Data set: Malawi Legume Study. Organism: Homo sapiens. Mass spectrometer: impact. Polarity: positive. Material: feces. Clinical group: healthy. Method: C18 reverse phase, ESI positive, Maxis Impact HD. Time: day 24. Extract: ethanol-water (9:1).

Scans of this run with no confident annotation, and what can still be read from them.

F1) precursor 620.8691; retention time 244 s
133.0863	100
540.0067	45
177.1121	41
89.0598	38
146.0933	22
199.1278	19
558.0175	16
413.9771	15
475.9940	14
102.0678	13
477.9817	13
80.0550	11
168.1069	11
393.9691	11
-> By mass alone: 89.0598 C4H9O2+. Often a marker: 89.0598 (polyethylene glycol unit); isomers are possible. No confident formula. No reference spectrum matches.

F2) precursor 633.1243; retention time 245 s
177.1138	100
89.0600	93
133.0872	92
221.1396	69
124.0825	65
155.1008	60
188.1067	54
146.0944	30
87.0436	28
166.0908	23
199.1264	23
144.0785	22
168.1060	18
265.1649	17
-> By mass alone: 89.0600 C4H9O2+, 87.0436 C4H7O2+. Often a marker: 89.0600 (polyethylene glycol unit); isomers are possible. No confident formula. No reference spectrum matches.

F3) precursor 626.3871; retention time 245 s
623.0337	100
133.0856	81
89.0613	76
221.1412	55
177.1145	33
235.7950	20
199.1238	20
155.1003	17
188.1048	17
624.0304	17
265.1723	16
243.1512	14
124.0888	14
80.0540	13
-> Tentative composition C33H56NO10+. The call may need more than this one scan. Some main peaks are unassigned, so the spectrum may be mixed.

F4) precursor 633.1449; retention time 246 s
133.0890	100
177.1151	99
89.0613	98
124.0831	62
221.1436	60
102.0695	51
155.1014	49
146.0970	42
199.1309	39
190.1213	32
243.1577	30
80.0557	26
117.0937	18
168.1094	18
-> By mass alone: 146.0970 C10H12N+. No confident formula. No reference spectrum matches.

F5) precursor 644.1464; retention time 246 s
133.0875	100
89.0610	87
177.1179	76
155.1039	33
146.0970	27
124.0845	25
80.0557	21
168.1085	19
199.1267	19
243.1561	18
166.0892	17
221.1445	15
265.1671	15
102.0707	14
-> By mass alone: 146.0970 C10H12N+, 89.0610 C4H9O2+. Often a marker: 89.0610 (polyethylene glycol unit); isomers are possible. No confident formula. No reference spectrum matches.

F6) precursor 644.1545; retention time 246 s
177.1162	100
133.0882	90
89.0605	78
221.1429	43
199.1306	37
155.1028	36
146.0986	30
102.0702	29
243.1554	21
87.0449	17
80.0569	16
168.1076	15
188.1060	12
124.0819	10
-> By mass alone: 89.0605 C4H9O2+, 87.0449 C4H7O2+. Often a marker: 89.0605 (polyethylene glycol unit); isomers are possible. No confident formula. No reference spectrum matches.

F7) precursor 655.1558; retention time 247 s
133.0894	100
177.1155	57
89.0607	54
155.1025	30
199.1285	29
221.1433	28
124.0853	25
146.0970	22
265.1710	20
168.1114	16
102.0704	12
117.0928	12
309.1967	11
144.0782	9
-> By mass alone: 146.0970 C10H12N+, 89.0607 C4H9O2+. Often a marker: 89.0607 (polyethylene glycol unit); isomers are possible. No confident formula. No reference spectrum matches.

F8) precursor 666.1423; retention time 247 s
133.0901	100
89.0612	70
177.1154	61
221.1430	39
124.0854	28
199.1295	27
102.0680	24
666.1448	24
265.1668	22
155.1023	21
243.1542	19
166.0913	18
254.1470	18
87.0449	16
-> By mass alone: 87.0449 C4H7O2+. No confident formula. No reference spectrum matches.

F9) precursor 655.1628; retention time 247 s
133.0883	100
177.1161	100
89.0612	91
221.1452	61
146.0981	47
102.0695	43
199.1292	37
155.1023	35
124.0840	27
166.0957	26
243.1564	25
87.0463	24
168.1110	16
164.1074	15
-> No confident formula. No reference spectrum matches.

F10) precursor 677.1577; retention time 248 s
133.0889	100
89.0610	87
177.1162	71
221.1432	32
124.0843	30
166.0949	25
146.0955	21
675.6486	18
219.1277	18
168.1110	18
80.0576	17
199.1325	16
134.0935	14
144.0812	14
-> By mass alone: 144.0812 C10H10N+, 89.0610 C4H9O2+. Often a marker: 89.0610 (polyethylene glycol unit); isomers are possible. No confident formula. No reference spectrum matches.

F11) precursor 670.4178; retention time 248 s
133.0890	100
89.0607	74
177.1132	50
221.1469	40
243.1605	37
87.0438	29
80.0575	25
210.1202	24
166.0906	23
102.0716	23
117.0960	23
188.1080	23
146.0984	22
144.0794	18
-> By mass alone: 89.0607 C4H9O2+, 87.0438 C4H7O2+. Often a marker: 89.0607 (polyethylene glycol unit); isomers are possible. No confident formula. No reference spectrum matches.

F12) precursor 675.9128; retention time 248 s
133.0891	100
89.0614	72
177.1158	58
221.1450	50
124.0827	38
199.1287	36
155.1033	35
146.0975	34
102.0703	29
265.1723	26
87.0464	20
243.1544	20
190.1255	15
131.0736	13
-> By mass alone: 146.0975 C10H12N+. No confident formula. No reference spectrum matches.

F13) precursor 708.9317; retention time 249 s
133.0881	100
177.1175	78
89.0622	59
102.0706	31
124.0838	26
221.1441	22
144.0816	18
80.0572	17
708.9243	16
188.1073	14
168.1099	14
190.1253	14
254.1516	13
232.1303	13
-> By mass alone: 144.0816 C10H10N+. No confident formula. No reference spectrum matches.

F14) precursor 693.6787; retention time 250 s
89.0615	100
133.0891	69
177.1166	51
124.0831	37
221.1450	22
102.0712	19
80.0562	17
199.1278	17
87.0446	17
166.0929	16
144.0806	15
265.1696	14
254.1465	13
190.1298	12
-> By mass alone: 144.0806 C10H10N+, 87.0446 C4H7O2+. No confident formula. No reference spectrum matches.

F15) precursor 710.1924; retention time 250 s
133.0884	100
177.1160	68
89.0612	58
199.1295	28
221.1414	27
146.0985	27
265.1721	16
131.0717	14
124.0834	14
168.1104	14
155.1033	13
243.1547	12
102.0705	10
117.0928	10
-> No confident formula. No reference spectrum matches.
